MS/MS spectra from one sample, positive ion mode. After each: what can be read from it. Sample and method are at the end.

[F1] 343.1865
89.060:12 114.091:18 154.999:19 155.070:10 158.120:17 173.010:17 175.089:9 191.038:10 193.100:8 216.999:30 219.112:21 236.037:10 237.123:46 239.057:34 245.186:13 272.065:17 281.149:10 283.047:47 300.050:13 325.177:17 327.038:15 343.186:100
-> Mass differences fit H2O to 325.177. By mass alone: 158.120 C8H16NO2+, 89.060 C4H9O2+. Possible markers: 89.060 (polyethylene glycol unit). No formula scored well. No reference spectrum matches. Eluted at 0.7 min.

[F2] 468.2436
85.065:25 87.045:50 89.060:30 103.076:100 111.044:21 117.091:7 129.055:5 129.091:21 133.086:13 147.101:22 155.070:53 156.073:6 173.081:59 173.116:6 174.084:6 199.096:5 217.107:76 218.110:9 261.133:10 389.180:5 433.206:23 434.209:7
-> Tentatively O=C(O)CCCCC(=O)OCCOCCOCCOCCOC(=O)CCCCC(=O)O or a related isomer (C20H34O11, [M+NH4]+). Likely class: Carboxylic acids and derivatives. Eluted at 3.4 min.
Peak assignments: 85.065 = C5H9O+ | 87.045 = C4H7O2+ | 89.060 = C4H9O2+ | 103.076 = C5H11O2+ | 111.044 = C6H7O2+ | 117.091 = C6H13O2+ | 129.055 = C6H9O3+ | 129.091 = C7H13O2+ | 133.086 = C6H13O3+ | 147.101 = C7H15O3+ | 173.116 = C9H17O3+ | 199.096 = C10H15O4+ | 261.133 = C12H21O6+ | 389.180 = C18H29O9+ (loss of C2H9NO2) | 433.206 = C20H33O10+ (loss of H2O + NH3)
Possible structures for C20H34O11 [M+NH4]+ (probability): O=C(O)CCCCC(=O)OCCOCCOCCOCCOC(=O)CCCCC(=O)O, p=0.24 | not listed, p=0.76

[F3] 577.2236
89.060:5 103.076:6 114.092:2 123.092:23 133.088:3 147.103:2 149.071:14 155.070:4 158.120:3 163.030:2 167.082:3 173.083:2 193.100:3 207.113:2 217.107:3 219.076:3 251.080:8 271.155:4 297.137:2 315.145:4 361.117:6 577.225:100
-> By mass alone: 158.120 C8H16NO2+, 89.060 C4H9O2+. Possible markers: 89.060 (polyethylene glycol unit). No formula scored well. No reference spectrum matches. Eluted at 3.5 min.

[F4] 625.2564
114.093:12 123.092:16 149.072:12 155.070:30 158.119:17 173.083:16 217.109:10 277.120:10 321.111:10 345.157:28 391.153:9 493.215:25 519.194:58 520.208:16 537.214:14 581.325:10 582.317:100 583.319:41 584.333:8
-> Mass differences fit C5H8O4 to 493.215. By mass alone: 158.119 C8H16NO2+. No formula scored well. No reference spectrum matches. Eluted at 3.6 min.

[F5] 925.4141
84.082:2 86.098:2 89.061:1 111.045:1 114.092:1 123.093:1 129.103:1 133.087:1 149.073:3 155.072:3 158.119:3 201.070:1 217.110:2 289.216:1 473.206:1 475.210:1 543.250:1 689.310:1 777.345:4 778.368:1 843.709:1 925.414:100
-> By mass alone: 158.119 C8H16NO2+, 123.093 C7H11N2+, 89.061 C4H9O2+, 86.098 C5H12N+, 84.082 C5H10N+. Possible markers: 86.098 (leucine or isoleucine immonium), 84.082 (lysine or pipecolate immonium). No formula scored well. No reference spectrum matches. Eluted at 4.4 min.

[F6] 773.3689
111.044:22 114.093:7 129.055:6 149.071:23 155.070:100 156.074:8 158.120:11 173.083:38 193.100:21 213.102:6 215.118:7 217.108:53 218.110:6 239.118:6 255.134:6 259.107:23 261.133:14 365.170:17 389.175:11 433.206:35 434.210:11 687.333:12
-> By mass alone: 158.120 C8H16NO2+. No formula scored well. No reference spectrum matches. Eluted at 4.4 min.

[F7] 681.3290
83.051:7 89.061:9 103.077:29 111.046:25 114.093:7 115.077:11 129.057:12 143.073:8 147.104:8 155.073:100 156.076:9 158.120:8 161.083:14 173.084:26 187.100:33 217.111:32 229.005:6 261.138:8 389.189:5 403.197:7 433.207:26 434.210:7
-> Ion formula probably C31H53O16+. Another ion of the same compound would help confirm this. Some main peaks are unassigned, so the spectrum may be mixed. Eluted at 4.8 min.

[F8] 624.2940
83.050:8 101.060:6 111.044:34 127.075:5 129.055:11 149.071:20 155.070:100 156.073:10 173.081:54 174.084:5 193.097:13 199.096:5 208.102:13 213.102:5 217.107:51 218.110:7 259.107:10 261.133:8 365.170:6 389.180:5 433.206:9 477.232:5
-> Tentative formulas, best first: C30H46N3O9S+ (100% of fragment height). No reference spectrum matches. Eluted at 5.3 min.

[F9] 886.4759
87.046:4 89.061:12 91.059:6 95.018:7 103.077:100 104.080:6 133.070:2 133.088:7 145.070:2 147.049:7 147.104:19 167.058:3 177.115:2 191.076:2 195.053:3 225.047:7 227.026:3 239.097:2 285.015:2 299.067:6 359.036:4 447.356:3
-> By mass alone: 103.077 C5H11O2+, 89.061 C4H9O2+. No formula scored well. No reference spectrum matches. Eluted at 10.2 min.

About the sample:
Species: Homo sapiens
Acquired on: Q Exactive
Preparation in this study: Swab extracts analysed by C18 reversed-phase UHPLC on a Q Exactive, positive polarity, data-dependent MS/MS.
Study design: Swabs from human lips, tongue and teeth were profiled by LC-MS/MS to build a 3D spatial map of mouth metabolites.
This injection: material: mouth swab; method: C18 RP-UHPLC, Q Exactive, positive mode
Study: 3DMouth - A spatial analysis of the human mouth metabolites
Tags: Human, Swab, Mouth, Teeth
